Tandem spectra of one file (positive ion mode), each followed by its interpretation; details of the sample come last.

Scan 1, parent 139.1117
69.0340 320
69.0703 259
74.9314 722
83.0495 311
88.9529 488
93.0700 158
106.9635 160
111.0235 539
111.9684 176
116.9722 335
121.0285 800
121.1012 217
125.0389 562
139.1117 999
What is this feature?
Tentative composition C9H15O+. Some main peaks are unassigned, so the spectrum may be mixed. Retention 25.3 min.

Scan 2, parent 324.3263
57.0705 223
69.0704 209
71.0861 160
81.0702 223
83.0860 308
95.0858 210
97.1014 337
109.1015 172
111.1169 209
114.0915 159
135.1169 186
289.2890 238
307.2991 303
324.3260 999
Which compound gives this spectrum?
Likely the lipid FA 21:1 amide (C21H41NO, [M+H]+). Confidence 0.75. Retention 25.1 min.
Fragment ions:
  324.3260 C21H42NO+ (precursor)
  307.2991 C21H39O+ (loss of NH3)
  289.2890 C21H37+ (loss of H2O + NH3)
  135.1169 C10H15+
  114.0915 C6H12NO+
  111.1169 C8H15+
  109.1015 C8H13+
  97.1014 C7H13+
  95.0858 C7H11+
  83.0860 C6H11+
  81.0702 C6H9+
  71.0861 C5H11+
  69.0704 C5H9+
  57.0705 C4H9+

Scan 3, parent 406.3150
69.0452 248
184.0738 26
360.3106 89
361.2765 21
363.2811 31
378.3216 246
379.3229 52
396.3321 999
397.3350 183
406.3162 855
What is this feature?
Losses from the precursor: CO to 378.3216. By mass alone: 69.0452 C3H5N2+. Retention 25.8 min.

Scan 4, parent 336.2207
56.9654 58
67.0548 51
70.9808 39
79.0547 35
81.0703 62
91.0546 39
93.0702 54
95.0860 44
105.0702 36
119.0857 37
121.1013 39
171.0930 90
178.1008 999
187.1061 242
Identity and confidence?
By mass alone: 93.0702 C7H9+, 81.0703 C6H9+, 67.0548 C5H7+. Retention 24.0 min.

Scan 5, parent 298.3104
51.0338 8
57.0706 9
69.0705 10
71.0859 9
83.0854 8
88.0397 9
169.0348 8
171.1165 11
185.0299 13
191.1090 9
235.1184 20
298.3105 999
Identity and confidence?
Tentative composition C19H40NO+. Retention 24.6 min.

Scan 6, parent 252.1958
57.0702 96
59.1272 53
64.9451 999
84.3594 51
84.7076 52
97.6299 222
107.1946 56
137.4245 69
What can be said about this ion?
Tentative composition C15H26NO2+. Some main peaks are unassigned, so the spectrum may be mixed. Retention 26.1 min.

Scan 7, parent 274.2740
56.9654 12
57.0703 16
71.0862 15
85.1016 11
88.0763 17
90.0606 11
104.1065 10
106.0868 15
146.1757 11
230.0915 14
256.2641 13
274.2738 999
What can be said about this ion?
Tentatively Lauryldiethanolamine, CCCCCCCCCCCCN(CCO)CCO or a related isomer (C16H35NO2, [M+H]+). Confidence 0.56. Retention 24.7 min.
Fragment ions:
  274.2738 C16H36NO2+ (precursor)
  256.2641 C16H34NO+ (loss of H2O)
  106.0868 C4H12NO2+
  104.1065 C5H14NO+
  88.0763 C4H10NO+
  85.1016 C6H13+
  71.0862 C5H11+
  57.0703 C4H9+
Ranked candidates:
  Lauryldiethanolamine, CCCCCCCCCCCCN(CCO)CCO as [M+H]+ 56%
  Palmitic acid, CCCCCCCCCCCCCCCC(=O)O as [M+NH4]+ 15%
  other 29%

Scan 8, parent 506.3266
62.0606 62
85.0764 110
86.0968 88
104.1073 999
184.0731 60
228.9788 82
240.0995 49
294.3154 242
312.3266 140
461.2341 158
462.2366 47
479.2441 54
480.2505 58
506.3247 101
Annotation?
Tentative composition C32H44NO4+. Confidence 0.66. Retention 24.1 min.
Fragment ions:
  506.3247 C32H44NO4+ (precursor)
  104.1073 C5H14NO+
  86.0968 C5H12N+
  62.0606 C2H8NO+

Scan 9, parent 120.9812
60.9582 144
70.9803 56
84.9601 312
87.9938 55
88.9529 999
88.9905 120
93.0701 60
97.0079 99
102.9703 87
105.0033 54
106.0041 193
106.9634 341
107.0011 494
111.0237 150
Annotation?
Losses from the precursor: 2 H2O to 84.9601. Retention 25.1 min.

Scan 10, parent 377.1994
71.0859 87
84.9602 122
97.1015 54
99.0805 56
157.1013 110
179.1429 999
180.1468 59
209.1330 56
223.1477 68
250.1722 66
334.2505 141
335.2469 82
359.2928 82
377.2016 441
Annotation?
By mass alone: 157.1013 C12H13+, 99.0805 C6H11O+, 97.1015 C7H13+, 71.0859 C5H11+. Retention 24.2 min.

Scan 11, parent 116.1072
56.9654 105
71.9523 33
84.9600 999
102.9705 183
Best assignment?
Ion formula C6H14NO+; adduct and structure open. Some main peaks are unassigned, so the spectrum may be mixed. Retention 25.3 min.

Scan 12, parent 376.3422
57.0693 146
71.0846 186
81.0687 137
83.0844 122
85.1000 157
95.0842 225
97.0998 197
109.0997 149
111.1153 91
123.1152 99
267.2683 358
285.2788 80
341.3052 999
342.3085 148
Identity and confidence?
Losses from the precursor: H2O + NH3 to 341.3052. Ranked ion formulas (unconfirmed): C21H46NO4+ 0.22. Retention 24.5 min.

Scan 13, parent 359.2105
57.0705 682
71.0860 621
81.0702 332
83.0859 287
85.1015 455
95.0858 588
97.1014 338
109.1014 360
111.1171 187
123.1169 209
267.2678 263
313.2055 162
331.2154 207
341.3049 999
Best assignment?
Losses from the precursor: CO to 331.2154, CH2O2 to 313.2055. By mass alone: 123.1169 C9H15+, 111.1171 C8H15+, 109.1014 C8H13+, 97.1014 C7H13+, 95.0858 C7H11+, 85.1015 C6H13+, 83.0859 C6H11+, 81.0702 C6H9+, 71.0860 C5H11+, 57.0705 C4H9+. Retention 24.3 min.

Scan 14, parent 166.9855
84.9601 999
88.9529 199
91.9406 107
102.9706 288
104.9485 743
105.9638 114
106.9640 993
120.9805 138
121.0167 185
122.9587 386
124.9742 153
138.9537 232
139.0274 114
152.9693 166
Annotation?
Likely inorganic or metal-containing ion. Confidence 0.80. Retention 24.7 min.

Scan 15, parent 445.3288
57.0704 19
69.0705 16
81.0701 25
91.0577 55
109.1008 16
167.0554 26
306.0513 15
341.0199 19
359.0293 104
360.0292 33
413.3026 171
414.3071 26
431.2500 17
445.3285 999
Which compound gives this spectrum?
Losses from the precursor: CH4O to 413.3026. By mass alone: 81.0701 C6H9+, 69.0705 C5H9+, 57.0704 C4H9+. Retention 25.7 min.

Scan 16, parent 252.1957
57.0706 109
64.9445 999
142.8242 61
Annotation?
Tentative composition C15H26NO2+. Some main peaks are unassigned, so the spectrum may be mixed. Retention 26.3 min.

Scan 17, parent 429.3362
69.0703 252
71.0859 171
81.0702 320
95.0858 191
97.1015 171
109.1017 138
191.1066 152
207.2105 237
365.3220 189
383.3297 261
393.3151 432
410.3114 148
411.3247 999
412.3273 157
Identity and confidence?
Ion formula C28H45O3+; adduct and structure open. Confidence 0.99. Retention 23.7 min.
Fragment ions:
  393.3151 C28H41O+ (loss of 2 H2O)
  365.3220 C27H41+ (loss of CH2O2 + H2O)
  207.2105 C15H27+
  191.1066 C12H15O2+
  109.1017 C8H13+
  97.1015 C7H13+
  95.0858 C7H11+
  81.0702 C6H9+
  71.0859 C5H11+
  69.0703 C5H9+

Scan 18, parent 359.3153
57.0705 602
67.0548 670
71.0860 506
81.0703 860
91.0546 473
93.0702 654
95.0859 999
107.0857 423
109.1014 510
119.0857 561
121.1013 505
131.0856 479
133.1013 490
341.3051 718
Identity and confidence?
Likely the lipid MG 18:0 (C21H42O4, [M+H]+). Confidence 0.81. Retention 24.6 min.
Fragment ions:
  341.3051 C21H41O3+ (loss of H2O)
  133.1013 C10H13+
  131.0856 C10H11+
  121.1013 C9H13+
  119.0857 C9H11+
  109.1014 C8H13+
  107.0857 C8H11+
  95.0859 C7H11+
  93.0702 C7H9+
  91.0546 C7H7+
  81.0703 C6H9+
  71.0860 C5H11+
  67.0548 C5H7+
  57.0705 C4H9+

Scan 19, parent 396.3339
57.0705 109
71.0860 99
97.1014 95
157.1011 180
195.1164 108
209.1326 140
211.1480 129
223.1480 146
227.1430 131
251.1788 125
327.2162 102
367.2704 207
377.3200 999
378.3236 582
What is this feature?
Ion formula C28H43O+; adduct and structure open. The selected precursor is its M+1 isotope peak. Confidence 0.97. Retention 24.5 min.

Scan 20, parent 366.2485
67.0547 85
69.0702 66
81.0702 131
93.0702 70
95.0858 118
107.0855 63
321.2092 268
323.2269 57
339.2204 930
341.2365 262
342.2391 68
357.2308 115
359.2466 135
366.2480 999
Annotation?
Tentative composition C17H36NO7+. The call may need more than this one scan. Retention 24.6 min.

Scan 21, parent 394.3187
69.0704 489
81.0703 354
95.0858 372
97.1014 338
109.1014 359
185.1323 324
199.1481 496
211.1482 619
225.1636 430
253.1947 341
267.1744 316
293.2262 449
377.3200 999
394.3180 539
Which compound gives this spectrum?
By mass alone: 109.1014 C8H13+, 97.1014 C7H13+, 95.0858 C7H11+, 81.0703 C6H9+, 69.0704 C5H9+. Retention 24.7 min.

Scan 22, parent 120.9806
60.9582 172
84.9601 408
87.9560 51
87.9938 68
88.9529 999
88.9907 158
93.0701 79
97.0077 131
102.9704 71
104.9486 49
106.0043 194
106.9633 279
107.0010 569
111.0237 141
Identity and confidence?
Losses from the precursor: 2 H2O to 84.9601. Retention 25.5 min.

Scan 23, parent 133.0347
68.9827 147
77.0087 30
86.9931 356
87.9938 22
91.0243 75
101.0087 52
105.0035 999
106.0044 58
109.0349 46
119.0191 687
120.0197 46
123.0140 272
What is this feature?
Reads as magnesium adduct ion (MgC3H9O4+). Confidence 0.97. Retention 25.4 min.

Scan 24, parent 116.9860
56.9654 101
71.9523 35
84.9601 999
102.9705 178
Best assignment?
Likely inorganic or metal-containing ion. Confidence 0.80. Retention 26.0 min.

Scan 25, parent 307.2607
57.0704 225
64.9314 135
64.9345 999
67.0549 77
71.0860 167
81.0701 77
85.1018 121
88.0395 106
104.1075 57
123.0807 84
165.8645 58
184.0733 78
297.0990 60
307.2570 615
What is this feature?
By mass alone: 104.1075 C5H14NO+, 88.0395 C3H6NO2+, 85.1018 C6H13+, 81.0701 C6H9+, 71.0860 C5H11+, 67.0549 C5H7+, 57.0704 C4H9+. Retention 24.3 min.

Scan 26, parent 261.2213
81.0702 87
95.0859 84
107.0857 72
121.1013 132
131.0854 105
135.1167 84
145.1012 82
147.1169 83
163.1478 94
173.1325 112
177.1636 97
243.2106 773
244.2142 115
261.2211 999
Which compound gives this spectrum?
Tentatively the lipid FA 18:3 (C18H30O2, [M+H-H2O]+). Confidence 0.53. Retention 24.1 min.
Fragment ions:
  261.2211 C18H29O+ (precursor)
  243.2106 C18H27+ (loss of H2O)
  177.1636 C13H21+ (loss of C5H8O)
  173.1325 C13H17+ (loss of C5H12O)
  163.1478 C12H19+ (loss of C6H10O)
  147.1169 C11H15+
  145.1012 C11H13+
  135.1167 C10H15+
  131.0854 C10H11+
  121.1013 C9H13+
  107.0857 C8H11+
  95.0859 C7H11+
  81.0702 C6H9+

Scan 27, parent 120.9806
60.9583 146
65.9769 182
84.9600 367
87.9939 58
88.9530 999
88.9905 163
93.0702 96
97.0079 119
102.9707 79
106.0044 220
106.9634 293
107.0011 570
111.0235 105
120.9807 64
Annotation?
Losses from the precursor: 2 H2O to 84.9600. Retention 23.9 min.

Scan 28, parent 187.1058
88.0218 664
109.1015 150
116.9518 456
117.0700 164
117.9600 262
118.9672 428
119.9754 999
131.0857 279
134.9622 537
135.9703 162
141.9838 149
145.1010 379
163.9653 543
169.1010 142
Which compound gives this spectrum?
Unassigned. Retention 24.0 min.

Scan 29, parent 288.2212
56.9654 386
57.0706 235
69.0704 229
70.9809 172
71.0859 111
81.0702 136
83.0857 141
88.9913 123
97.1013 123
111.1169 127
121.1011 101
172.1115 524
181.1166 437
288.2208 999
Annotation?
By mass alone: 111.1169 C8H15+, 97.1013 C7H13+, 83.0857 C6H11+, 81.0702 C6H9+, 71.0859 C5H11+, 69.0704 C5H9+, 57.0706 C4H9+. Retention 24.5 min.

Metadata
Species: Pavona decussata
Instrument: ThermoTM Q-ExactiveTM mass spectrometer
Preparation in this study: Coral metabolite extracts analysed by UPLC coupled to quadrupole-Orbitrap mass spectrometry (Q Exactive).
Sample metadata: material: coral
Title: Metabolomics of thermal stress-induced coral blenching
